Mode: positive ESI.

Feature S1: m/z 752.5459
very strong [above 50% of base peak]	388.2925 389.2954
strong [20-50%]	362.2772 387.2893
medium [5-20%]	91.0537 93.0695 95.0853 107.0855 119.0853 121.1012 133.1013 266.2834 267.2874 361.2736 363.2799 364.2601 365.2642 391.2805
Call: Fragments with one fitting formula: 133.1013 C10H13+, 121.1012 C9H13+, 119.0853 C9H11+, 107.0855 C8H11+, 95.0853 C7H11+, 93.0695 C7H9+, 91.0537 C7H7+. Formula: undetermined. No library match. Retention time: 3341 s.

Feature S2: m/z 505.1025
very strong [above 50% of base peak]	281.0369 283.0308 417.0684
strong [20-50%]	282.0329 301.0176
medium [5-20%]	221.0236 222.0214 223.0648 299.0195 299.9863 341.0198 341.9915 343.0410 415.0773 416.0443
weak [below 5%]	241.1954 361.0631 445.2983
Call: Likely siloxane background ion. This scan alone may not settle the call. (p = 0.93). Retention time: 3342 s.

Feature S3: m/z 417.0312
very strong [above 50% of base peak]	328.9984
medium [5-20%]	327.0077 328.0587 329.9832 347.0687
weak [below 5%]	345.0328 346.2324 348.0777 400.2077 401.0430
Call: Likely inorganic or metal-containing ion. This scan alone may not settle the call. (p = 0.78). Retention time: 3342 s.

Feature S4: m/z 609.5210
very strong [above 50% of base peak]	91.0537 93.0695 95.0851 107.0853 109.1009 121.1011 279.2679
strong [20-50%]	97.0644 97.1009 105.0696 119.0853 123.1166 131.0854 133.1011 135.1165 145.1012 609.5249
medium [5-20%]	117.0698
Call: Candidate ion formulas, none certain: C41H69O3+, score 0.88. If right, neutral C41H68O3, [M+H]+. Assuming C41H69O3+: peaks explained: 279.2679 C19H35O+, 145.1012 C11H13+, 135.1165 C10H15+, 133.1011 C10H13+, 131.0854 C10H11+, 123.1166 C9H15+, 121.1011 C9H13+, 119.0853 C9H11+, 117.0698 C9H9+, 109.1009 C8H13+, 107.0853 C8H11+, 105.0696 C8H9+, 97.1009 C7H13+, 97.0644 C6H9O+, 95.0851 C7H11+, 93.0695 C7H9+, 91.0537 C7H7+. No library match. Retention time: 3346 s.

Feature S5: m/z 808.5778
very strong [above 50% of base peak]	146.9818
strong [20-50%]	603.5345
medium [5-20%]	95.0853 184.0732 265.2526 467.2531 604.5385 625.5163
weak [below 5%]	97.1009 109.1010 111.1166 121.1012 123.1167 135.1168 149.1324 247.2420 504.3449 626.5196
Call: Tentatively the lipid PC 36:2 (C44H84NO8P, [M+Na]+). This scan alone may not settle the call. (p = 0.64). Retention time: 3350 s.
Assigned peaks: 603.5345: C39H71O4+ | 467.2531: C23H41NaO6P+ | 265.2526: C18H33O+ | 146.9818: C2H5NaO4P+ | 135.1168: C10H15+ | 121.1012: C9H13+ | 109.1010: C8H13+ | 95.0853: C7H11+

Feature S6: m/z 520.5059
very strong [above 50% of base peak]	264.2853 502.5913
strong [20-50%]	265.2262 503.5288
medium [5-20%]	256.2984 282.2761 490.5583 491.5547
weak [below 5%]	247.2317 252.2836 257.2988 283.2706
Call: Tentative composition C34H66NO2+. Much of the strong signal is not assigned to this ion. Retention time: 3357 s.

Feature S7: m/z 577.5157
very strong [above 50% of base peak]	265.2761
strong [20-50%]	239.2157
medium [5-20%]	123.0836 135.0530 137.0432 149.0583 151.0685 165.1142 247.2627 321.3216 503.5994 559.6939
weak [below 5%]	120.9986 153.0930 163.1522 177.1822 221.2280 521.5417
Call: Composition C37H69O4+; not identified further. This scan alone may not settle the call. Much of the strong signal is not assigned to this ion. Retention time: 3363 s.

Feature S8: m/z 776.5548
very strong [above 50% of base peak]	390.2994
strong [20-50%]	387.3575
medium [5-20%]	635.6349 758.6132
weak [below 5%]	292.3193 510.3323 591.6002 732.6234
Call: Tentative composition C45H79NO7P+. This scan alone may not settle the call. (p = 0.71). Retention time: 3367 s.
Assigned peaks: 390.2994: C24H40NO3+

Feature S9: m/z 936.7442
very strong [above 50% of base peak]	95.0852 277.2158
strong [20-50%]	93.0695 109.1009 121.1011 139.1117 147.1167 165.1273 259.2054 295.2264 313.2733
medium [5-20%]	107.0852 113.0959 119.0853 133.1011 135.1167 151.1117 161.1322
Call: Tentative composition C55H102NO10+. Retention time: 3368 s.
Assigned peaks: 313.2733: C19H37O3+ | 295.2264: C18H31O3+ | 277.2158: C18H29O2+ | 259.2054: C18H27O+ | 165.1273: C11H17O+ | 161.1322: C12H17+ | 151.1117: C10H15O+ | 147.1167: C11H15+ | 139.1117: C9H15O+ | 135.1167: C10H15+ | 133.1011: C10H13+ | 121.1011: C9H13+ | 119.0853: C9H11+ | 113.0959: C7H13O+ | 109.1009: C8H13+ | 107.0852: C8H11+ | 95.0852: C7H11+ | 93.0695: C7H9+

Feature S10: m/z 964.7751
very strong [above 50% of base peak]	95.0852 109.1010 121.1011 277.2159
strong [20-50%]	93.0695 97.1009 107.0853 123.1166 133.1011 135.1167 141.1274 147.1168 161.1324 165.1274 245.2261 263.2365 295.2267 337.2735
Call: Tentative composition C57H106NO10+. Retention time: 3373 s.
Assigned peaks: 337.2735: C21H37O3+ | 295.2267: C18H31O3+ | 277.2159: C18H29O2+ | 263.2365: C18H31O+ | 245.2261: C18H29+ | 165.1274: C11H17O+ | 161.1324: C12H17+ | 147.1168: C11H15+ | 141.1274: C9H17O+ | 135.1167: C10H15+ | 133.1011: C10H13+ | 123.1166: C9H15+ | 121.1011: C9H13+ | 109.1010: C8H13+ | 107.0853: C8H11+ | 97.1009: C7H13+ | 95.0852: C7H11+ | 93.0695: C7H9+

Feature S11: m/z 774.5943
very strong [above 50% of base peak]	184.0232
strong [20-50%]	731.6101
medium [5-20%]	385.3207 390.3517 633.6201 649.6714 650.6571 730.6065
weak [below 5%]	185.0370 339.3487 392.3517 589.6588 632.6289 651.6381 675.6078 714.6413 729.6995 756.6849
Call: Tentative composition C43H85NO8P+. This scan alone may not settle the call. (p = 0.59). Retention time: 3379 s.
Assigned peaks: 184.0232: C7H6NO5+

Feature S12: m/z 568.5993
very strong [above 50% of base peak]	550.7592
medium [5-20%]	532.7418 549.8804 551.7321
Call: Tentative composition C37H78NO2+. This scan alone may not settle the call. Retention time: 3395 s.

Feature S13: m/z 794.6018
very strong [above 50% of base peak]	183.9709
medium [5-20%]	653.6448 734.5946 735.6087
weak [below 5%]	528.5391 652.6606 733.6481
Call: Tentative composition C46H85NO7P+. This scan alone may not settle the call. Much of the strong signal is not assigned to this ion. Retention time: 3399 s.

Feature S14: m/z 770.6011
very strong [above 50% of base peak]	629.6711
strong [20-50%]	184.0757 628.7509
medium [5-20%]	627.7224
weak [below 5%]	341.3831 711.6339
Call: Tentative composition C44H85NO7P+. This scan alone may not settle the call. Much of the strong signal is not assigned to this ion. Retention time: 3403 s.

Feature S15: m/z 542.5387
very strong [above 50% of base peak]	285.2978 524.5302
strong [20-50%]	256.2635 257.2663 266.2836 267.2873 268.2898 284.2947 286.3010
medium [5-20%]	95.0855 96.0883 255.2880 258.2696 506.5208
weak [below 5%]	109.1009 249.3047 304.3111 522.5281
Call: Precursor loses H2O to 524.5302, 2 H2O to 506.5208. Fragments with one fitting formula: 95.0855 C7H11+. Formula: undetermined. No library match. Retention time: 3428 s.

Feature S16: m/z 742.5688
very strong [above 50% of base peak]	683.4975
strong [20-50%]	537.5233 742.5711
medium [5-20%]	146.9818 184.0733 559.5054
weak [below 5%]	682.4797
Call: Tentative composition C40H82NNaO7P+. Likely class: Glycerophospholipids. (p = 0.71). Retention time: 3435 s.
Assigned peaks: 742.5711: precursor | 683.4975: C37H73NaO7P+ | 559.5054: C35H68NaO3+ | 537.5233: C35H69O3+ | 146.9818: C2H5NaO4P+

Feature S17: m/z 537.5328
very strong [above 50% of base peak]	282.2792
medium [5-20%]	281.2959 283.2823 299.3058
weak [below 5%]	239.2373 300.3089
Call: Tentatively N-[2-(hexadecanoylamino)ethyl]hexadecanamide, CCCCCCCCCCCCCCCC(=O)NCCNC(=O)CCCCCCCCCCCCCCC or a related isomer (C34H68N2O2, [M+H]+). Likely class: Fatty Acyls. (p = 0.68). Retention time: 3439 s.
Ranked candidates for C34H68N2O2 [M+H]+: N-[2-(hexadecanoylamino)ethyl]hexadecanamide, CCCCCCCCCCCCCCCC(=O)NCCNC(=O)CCCCCCCCCCCCCCC, p=0.68 | not listed, p=0.32
Assigned peaks: 299.3058: C18H39N2O+ | 282.2792: C18H36NO+ | 281.2959: C18H37N2+

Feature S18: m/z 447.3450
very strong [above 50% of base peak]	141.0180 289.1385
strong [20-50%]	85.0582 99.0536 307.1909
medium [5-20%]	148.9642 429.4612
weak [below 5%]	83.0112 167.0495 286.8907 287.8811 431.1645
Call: Tentative composition C28H47O4+. Much of the strong signal is not assigned to this ion. Retention time: 3441 s.

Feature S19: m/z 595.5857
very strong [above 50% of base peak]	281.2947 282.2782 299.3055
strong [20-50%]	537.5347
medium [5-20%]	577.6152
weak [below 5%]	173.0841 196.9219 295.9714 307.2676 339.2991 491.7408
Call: Candidate ion formulas, none certain: C36H75N4O2+, score 0.47. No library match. Retention time: 3442 s.

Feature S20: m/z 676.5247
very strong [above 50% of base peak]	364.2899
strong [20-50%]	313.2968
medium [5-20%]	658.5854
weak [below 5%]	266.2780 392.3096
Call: Probably PE O-32:1, C37H74NO7P, as [M+H]+. This scan alone may not settle the call. (p = 0.89). Retention time: 3445 s.

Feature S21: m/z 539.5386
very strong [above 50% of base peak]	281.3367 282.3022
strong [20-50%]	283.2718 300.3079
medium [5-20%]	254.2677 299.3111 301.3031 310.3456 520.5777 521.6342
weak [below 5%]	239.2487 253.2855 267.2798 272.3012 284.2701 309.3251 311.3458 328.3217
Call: Tentative composition C34H69N2O2+. The selected precursor is its M+2 isotope peak. Retention time: 3450 s.

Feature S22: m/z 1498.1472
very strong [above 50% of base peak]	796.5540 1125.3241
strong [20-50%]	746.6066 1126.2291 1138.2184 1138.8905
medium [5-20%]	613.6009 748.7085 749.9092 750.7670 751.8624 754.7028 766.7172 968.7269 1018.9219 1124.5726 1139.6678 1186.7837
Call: Tentative composition C82H164NO17P2+. The selected precursor is its M+1 isotope peak. Retention time: 3453 s.

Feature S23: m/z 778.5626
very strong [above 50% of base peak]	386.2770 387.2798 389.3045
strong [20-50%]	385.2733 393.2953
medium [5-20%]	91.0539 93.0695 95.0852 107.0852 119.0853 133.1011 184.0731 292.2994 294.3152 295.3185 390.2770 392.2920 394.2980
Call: Fragments with one fitting formula: 133.1011 C10H13+, 119.0853 C9H11+, 107.0852 C8H11+, 95.0852 C7H11+, 93.0695 C7H9+, 91.0539 C7H7+. Formula: undetermined. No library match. Retention time: 3457 s.

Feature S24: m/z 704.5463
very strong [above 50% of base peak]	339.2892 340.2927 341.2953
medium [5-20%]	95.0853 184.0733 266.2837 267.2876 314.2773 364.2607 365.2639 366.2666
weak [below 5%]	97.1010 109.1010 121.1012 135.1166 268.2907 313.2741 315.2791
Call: Tentative composition C39H77NO7P+. The selected precursor is its M+2 isotope peak. (p = 0.77). Retention time: 3458 s.

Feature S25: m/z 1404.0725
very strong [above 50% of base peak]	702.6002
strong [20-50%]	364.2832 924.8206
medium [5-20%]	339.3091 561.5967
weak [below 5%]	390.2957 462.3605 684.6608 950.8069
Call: Tentative composition C78H153N2O14P2+. This ion alone may not settle the call. Much of the strong signal is not assigned to this ion. Retention time: 3462 s.

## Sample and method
Organism: Homo sapiens
MS platform: LTQ Orbitrap Velos
Time: 18 hours
Material: Calu-3 2B4 cells
Method: lipidomics, positive mode
Treatment: icMERS-CoV infection
Study: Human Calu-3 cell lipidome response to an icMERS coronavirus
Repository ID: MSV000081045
